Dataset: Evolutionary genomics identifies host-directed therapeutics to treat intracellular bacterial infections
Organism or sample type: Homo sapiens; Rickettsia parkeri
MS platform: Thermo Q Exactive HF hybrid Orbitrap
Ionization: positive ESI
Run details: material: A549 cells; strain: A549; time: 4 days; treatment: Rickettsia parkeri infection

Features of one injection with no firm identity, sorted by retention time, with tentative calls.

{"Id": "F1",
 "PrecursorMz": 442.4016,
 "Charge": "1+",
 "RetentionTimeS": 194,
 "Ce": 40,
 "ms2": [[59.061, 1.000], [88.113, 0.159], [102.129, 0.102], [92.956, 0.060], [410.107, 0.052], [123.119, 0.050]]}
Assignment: Low-mass fragments fit 102.129 C6H16N+, 88.113 C5H14N+, 59.061 C2H7N2+.

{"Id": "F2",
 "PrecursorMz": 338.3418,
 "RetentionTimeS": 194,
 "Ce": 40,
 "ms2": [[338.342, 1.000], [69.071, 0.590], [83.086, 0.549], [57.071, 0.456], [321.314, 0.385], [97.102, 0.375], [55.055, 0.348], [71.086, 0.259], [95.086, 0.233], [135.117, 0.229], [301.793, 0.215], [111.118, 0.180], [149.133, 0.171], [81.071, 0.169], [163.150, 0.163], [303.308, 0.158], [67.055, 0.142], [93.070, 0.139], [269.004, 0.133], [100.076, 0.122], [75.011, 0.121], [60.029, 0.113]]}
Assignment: Mass differences fit H2O + NH3 to 303.308. Low-mass fragments fit 111.118 C8H15+, 100.076 C5H10NO+, 97.102 C7H13+, 95.086 C7H11+, 93.070 C7H9+, 83.086 C6H11+, 81.071 C6H9+, 71.086 C5H11+, 69.071 C5H9+, 55.055 C4H7+.

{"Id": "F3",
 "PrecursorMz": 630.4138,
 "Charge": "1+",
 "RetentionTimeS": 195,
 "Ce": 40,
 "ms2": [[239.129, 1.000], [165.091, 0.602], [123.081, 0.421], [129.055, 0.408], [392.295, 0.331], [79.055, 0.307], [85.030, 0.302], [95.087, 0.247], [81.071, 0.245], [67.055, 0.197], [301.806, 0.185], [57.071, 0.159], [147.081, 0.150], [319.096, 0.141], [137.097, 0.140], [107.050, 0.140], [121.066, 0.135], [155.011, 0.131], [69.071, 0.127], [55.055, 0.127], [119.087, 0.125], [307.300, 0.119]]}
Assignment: Low-mass fragments fit 137.097 C9H13O+, 123.081 C8H11O+, 121.066 C8H9O+, 119.087 C9H11+, 95.087 C7H11+, 81.071 C6H9+, 67.055 C5H7+.
